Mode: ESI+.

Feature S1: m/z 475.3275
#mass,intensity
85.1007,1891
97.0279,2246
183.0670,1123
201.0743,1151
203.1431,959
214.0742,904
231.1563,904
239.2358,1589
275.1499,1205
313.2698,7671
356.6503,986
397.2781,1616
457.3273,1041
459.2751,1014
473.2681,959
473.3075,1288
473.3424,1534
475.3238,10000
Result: Fragments with one fitting formula: 97.0279 C5H5O2+, 85.1007 C6H13+. No confident formula. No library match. RT 8.2 min.

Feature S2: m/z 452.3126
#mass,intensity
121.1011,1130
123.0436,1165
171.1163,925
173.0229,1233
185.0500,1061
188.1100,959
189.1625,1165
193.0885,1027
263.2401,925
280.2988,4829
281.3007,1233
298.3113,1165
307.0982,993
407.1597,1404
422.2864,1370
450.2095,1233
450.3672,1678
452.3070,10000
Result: Fragments with one fitting formula: 171.1163 C13H15+, 123.0436 C7H7O2+, 121.1011 C9H13+. No confident formula. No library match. RT 8.2 min.

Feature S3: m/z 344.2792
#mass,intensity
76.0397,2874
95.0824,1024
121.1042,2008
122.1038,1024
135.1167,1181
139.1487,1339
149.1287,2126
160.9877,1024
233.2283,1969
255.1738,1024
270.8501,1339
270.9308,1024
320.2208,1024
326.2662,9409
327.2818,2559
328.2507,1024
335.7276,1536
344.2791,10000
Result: Assigned ions: 135.1167 C10H15+, 76.0397 C2H6NO2+. Composition C19H38NO4+; not identified further. RT 8.2 min.

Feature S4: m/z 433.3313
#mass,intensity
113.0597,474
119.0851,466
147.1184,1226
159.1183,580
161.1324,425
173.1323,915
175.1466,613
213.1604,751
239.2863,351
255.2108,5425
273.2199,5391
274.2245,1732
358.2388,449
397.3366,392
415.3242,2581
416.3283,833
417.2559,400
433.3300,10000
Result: Likely formula C27H44O4 ([M+H]+, ion C27H45O4+). RT 8.2 min.

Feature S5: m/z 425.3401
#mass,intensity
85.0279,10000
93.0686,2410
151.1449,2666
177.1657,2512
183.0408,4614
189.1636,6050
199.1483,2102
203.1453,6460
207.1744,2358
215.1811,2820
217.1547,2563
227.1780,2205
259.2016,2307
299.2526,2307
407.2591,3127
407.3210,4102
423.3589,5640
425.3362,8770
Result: Fragments with one fitting formula: 85.0279 C4H5O2+. No confident formula. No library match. RT 8.2 min.

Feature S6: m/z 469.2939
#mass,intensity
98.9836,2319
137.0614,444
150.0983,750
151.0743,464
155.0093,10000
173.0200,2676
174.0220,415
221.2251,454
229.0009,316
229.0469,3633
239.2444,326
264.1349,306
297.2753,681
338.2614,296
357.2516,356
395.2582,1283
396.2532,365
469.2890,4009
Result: Peaks explained: 229.0469 C6H14O7P+, 173.0200 C3H10O6P+, 155.0093 C3H8O5P+. Likely the lipid LPG O-16:1 (C22H45O8P, [M+H]+). RT 8.2 min.

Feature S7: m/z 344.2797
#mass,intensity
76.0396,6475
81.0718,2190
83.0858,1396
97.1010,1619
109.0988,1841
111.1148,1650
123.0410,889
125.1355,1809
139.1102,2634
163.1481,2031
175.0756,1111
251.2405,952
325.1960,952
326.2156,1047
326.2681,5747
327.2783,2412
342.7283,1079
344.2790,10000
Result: Losses from the precursor: H2O to 326.2681. Composition C19H38NO4+; not identified further. RT 8.2 min.

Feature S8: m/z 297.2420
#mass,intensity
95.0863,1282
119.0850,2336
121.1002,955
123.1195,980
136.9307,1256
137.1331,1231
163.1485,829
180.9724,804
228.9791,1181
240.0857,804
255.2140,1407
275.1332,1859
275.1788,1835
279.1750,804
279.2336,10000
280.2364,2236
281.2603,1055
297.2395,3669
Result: Fragment formulas: 121.1002 C9H13+, 119.0850 C9H11+. Composition C18H33O3+; not identified further. RT 8.2 min.

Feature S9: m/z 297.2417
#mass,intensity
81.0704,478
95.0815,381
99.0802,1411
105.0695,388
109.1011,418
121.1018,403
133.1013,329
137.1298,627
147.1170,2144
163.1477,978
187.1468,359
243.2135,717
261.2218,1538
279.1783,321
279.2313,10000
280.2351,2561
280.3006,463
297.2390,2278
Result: Losses from the precursor: H2O to 279.2313. Composition C18H33O3+; not identified further. A better scan would help confirm this. RT 8.2 min.

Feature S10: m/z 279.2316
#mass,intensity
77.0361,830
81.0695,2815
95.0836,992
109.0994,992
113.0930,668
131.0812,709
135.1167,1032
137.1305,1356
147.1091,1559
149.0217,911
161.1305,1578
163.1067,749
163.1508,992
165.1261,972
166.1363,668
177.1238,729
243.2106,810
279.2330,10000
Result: Losses from the precursor: 2 H2O to 243.2106. Fragments with one fitting formula: 135.1167 C10H15+, 81.0695 C6H9+. No confident formula. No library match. RT 8.2 min.

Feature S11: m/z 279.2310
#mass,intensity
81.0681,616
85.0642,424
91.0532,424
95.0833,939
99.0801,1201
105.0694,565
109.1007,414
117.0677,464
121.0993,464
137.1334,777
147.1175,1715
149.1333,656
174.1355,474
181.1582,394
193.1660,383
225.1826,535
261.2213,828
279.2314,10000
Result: Fragments with one fitting formula: 109.1007 C8H13+, 105.0694 C8H9+, 99.0801 C6H11O+, 85.0642 C5H9O+. No confident formula. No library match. RT 8.3 min.

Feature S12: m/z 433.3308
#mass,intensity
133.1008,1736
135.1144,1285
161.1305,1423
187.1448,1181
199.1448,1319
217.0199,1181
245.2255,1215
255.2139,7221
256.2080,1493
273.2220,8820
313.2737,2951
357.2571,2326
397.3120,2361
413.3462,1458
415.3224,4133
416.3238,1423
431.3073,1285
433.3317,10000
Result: Assigned ions: 245.2255 C18H29+, 133.1008 C10H13+. Ion formula probably C27H45O4+. RT 8.3 min.

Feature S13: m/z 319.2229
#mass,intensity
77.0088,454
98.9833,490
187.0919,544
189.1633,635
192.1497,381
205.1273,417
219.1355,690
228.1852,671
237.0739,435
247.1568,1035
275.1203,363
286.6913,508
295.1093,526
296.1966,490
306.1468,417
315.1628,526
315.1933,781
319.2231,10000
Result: Composition C18H32NaO3+; not identified further. This ion alone may not settle the call. RT 8.3 min.

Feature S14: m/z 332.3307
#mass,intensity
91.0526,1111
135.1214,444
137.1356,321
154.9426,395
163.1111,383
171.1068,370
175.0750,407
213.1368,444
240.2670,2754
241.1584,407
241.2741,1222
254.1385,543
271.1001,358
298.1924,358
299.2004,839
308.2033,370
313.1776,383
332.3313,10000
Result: [M]+ of C23H42N; a weak lead is Benzyl-dimethyl-tetradecylammonium, CCCCCCCCCCCCCC[N+](C)(C)Cc1ccccc1 or something close to it. RT 8.3 min.

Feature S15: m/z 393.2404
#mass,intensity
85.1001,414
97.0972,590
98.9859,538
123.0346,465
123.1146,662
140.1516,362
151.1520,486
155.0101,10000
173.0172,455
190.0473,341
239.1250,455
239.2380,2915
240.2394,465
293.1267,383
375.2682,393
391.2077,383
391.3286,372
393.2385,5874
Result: Ion formula probably C19H38O6P+. A better scan would help confirm this. RT 8.3 min.

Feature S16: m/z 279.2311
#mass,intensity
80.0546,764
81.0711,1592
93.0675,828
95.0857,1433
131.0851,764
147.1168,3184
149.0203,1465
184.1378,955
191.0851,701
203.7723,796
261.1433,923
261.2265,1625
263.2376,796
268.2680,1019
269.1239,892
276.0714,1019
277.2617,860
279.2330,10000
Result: Fragments with one fitting formula: 95.0857 C7H11+. No confident formula. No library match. RT 8.3 min.

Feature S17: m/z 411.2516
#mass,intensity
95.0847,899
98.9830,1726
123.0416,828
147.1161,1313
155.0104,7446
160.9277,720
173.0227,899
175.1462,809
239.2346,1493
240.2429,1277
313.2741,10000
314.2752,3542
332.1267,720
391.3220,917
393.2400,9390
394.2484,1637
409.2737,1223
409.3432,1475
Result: Losses from the precursor: H2O to 393.2400, H3PO4 to 313.2741. Composition C19H40O7P+; not identified further. A better scan would help confirm this. RT 8.3 min.

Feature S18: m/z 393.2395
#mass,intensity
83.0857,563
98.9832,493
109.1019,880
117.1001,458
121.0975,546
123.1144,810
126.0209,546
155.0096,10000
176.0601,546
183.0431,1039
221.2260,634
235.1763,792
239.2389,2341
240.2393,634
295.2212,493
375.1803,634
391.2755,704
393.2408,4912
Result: Fragments: 221.2260 C16H29+, 155.0096 C3H8O5P+. Ion formula probably C19H38O6P+. RT 8.3 min.
Ranked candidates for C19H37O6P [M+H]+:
- CPA(16:0/0:0), CCCCCCCCCCCCCCCC(=O)OCC1COP(=O)(O)O1 (0.38)
- something else (0.62)

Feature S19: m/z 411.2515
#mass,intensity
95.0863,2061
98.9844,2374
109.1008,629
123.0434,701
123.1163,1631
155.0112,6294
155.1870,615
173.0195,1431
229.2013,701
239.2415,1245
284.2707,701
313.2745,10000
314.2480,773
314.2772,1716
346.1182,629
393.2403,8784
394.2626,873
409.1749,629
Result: Losses from the precursor: H2O to 393.2403, H3PO4 to 313.2745. Ion formula probably C19H40O7P+. A better scan would help confirm this. RT 8.3 min.

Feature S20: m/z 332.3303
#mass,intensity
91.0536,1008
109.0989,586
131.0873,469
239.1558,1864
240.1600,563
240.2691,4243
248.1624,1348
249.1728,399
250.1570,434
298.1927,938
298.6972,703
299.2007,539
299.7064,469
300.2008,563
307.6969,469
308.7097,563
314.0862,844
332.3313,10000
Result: Ion formula probably C23H42N+. RT 8.3 min.

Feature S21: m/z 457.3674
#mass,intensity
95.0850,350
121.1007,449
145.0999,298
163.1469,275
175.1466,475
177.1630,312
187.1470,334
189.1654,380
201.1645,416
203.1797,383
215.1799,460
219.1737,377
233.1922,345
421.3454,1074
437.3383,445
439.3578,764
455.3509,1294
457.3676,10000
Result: Losses from the precursor: 2 H2O to 421.3454. Peaks explained: 421.3454 C30H45O+, 219.1737 C15H23O+, 175.1466 C13H19+, 121.1007 C9H13+. Composition C30H49O3+; not identified further. RT 8.3 min.

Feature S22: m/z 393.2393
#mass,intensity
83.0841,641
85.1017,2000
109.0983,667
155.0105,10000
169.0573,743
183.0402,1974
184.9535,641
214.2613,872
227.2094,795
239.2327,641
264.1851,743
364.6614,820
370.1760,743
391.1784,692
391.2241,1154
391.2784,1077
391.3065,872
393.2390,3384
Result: Fragments: 155.0105 C3H8O5P+, 85.1017 C6H13+. Ion formula probably C19H38O6P+. RT 8.3 min.

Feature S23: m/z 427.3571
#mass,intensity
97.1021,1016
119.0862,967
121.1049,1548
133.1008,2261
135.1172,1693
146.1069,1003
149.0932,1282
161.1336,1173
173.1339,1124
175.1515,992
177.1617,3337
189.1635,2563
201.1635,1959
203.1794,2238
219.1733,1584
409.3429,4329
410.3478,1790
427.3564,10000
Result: Composition C29H47O2+; not identified further. A better scan would help confirm this. RT 8.3 min.

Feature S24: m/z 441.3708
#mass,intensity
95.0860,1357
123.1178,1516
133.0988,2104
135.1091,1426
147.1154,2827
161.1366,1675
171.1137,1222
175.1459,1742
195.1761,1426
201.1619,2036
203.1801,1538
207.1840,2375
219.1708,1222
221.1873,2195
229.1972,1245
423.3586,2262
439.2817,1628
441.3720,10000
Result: Losses from the precursor: H2O to 423.3586. Assigned ions: 201.1619 C15H21+, 147.1154 C11H15+. Ion formula probably C30H49O2+. RT 8.3 min.

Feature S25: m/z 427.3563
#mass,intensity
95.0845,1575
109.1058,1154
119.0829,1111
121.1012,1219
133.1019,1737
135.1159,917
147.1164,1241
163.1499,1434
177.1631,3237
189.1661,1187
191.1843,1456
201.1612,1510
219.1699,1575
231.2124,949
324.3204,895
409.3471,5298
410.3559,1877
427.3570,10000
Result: Composition C29H47O2+; not identified further. RT 8.4 min.

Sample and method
Organism or sample type: Mus musculus
Acquired on: maXis
Health: autism spectrum disorder model
Dataset: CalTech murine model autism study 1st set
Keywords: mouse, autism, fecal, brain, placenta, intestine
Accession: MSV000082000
